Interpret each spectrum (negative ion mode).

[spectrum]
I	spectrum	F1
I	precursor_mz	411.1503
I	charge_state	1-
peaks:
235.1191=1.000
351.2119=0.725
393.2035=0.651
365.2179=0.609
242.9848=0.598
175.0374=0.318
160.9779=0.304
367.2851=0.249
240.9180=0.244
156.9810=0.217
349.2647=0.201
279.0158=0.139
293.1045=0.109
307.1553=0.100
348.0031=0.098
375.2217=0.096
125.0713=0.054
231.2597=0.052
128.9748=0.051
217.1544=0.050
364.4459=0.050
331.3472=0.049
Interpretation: Best ion formula, uncertain: C16H27O12-. Some main peaks are unassigned, so the spectrum may be mixed. Retention time: 31.2 min. Energy setting: 35.

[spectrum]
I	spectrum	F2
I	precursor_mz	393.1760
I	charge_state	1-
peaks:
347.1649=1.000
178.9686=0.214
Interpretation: Best ion formula, uncertain: C17H29O10-. Retention time: 31.8 min. Energy setting: 35.

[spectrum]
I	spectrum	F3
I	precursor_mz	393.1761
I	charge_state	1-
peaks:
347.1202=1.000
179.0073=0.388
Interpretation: Best ion formula, uncertain: C17H29O10-. A better scan would help confirm this. Some main peaks are unassigned, so the spectrum may be mixed. Retention time: 31.9 min. Energy setting: 35.

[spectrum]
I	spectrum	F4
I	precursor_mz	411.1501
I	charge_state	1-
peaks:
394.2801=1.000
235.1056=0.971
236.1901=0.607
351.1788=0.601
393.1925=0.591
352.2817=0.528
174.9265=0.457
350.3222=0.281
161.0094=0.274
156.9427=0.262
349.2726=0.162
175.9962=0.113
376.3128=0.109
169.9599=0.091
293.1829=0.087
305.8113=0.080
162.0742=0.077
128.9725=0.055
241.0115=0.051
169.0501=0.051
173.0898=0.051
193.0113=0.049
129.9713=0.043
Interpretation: Best ion formula, uncertain: C16H27O12-. A better scan would help confirm this. Some main peaks are unassigned, so the spectrum may be mixed. Retention time: 30.9 min. Energy setting: 35.

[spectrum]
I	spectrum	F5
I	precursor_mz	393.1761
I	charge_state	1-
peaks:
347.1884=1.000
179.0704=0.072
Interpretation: Best ion formula, uncertain: C17H29O10-. A better scan would help confirm this. Some main peaks are unassigned, so the spectrum may be mixed. Retention time: 31.7 min. Energy setting: 35.

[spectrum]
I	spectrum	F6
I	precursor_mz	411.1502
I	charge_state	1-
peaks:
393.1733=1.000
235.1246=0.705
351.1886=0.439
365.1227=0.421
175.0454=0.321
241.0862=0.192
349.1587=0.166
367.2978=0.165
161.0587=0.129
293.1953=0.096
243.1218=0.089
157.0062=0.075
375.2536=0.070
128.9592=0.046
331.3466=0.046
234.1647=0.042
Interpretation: Best ion formula, uncertain: C16H27O12-. Another ion of the same compound would help confirm this. Some main peaks are unassigned, so the spectrum may be mixed. Retention time: 31.1 min. Energy setting: 35.

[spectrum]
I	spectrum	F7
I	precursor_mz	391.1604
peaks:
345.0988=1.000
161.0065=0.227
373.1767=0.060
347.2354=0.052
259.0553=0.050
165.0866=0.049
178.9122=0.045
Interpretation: Best ion formula, uncertain: C17H27O10-. A better scan would help confirm this. Some main peaks are unassigned, so the spectrum may be mixed. Retention time: 31.9 min. Energy setting: 35.

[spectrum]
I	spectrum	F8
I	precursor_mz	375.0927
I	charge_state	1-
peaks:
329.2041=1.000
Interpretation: Best ion formula, uncertain: C15H19O11-. A better scan would help confirm this. Some main peaks are unassigned, so the spectrum may be mixed. Retention time: 30.9 min. Energy setting: 35.

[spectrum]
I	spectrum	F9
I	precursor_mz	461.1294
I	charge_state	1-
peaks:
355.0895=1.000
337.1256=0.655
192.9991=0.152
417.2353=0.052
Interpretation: Formula candidates: C24H21N4O4S- (score 0.09, explains 91%). Retention time: 31.2 min. Energy setting: 35.

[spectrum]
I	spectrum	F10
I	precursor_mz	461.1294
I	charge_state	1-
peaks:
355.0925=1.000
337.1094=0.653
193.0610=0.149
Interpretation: Formula candidates: C24H21N4O4S- (score 0.09, explains 93%). Retention time: 31.3 min. Energy setting: 35.

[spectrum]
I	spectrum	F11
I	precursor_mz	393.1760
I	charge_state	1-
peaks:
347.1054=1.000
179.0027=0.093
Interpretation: Best ion formula, uncertain: C17H29O10-. A better scan would help confirm this. Some main peaks are unassigned, so the spectrum may be mixed. Retention time: 31.7 min. Energy setting: 35.

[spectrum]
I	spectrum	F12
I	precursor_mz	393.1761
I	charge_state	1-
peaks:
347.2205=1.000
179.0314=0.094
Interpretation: Best ion formula, uncertain: C17H29O10-. A better scan would help confirm this. Some main peaks are unassigned, so the spectrum may be mixed. Retention time: 31.8 min. Energy setting: 35.

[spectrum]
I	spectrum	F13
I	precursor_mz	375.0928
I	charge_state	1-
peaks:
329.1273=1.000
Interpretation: Best ion formula, uncertain: C15H19O11-. A better scan would help confirm this. Some main peaks are unassigned, so the spectrum may be mixed. Retention time: 30.9 min. Energy setting: 35.

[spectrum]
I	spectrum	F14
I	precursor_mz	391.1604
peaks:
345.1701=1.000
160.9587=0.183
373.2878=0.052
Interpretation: Best ion formula, uncertain: C17H27O10-. A better scan would help confirm this. Some main peaks are unassigned, so the spectrum may be mixed. Retention time: 31.8 min. Energy setting: 35.

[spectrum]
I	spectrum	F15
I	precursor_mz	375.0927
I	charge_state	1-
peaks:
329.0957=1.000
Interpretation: Best ion formula, uncertain: C15H19O11-. A better scan would help confirm this. Some main peaks are unassigned, so the spectrum may be mixed. Retention time: 30.9 min. Energy setting: 35.

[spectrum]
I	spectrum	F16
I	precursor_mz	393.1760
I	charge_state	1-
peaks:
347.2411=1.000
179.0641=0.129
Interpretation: Best ion formula, uncertain: C17H29O10-. A better scan would help confirm this. Some main peaks are unassigned, so the spectrum may be mixed. Retention time: 31.8 min. Energy setting: 35.

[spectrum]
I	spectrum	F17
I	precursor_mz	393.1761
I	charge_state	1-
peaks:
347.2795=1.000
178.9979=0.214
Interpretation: Best ion formula, uncertain: C17H29O10-. A better scan would help confirm this. Some main peaks are unassigned, so the spectrum may be mixed. Retention time: 31.9 min. Energy setting: 35.

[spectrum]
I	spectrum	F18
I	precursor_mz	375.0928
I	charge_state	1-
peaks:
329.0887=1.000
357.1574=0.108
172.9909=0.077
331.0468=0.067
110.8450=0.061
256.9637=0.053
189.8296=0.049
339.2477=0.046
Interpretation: Best ion formula, uncertain: C15H19O11-. Estimated probability 0.59. Retention time: 31.1 min. Energy setting: 35.
Peak formulas, by exact mass: 329.0887: C14H17O9- (loss of CH2O2)

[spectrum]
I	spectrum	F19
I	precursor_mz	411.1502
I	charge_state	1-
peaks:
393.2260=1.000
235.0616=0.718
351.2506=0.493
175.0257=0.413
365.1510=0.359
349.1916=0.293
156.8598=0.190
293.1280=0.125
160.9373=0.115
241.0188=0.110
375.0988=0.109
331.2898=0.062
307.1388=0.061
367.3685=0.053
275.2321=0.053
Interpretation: Best ion formula, uncertain: C16H27O12-. Some main peaks are unassigned, so the spectrum may be mixed. Retention time: 31.1 min. Energy setting: 35.

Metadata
Listed for the study as a whole: Petroselinum crispum, blank sample
Mass spectrometer: LTQ-FT (Thermo Fisher Scientific)
Run details: treatment: cultivation shelf grown; organism: Petroselinum crispum; tissue: root; cultivar: Paramount
Data set: LC-MS analysis of parsley
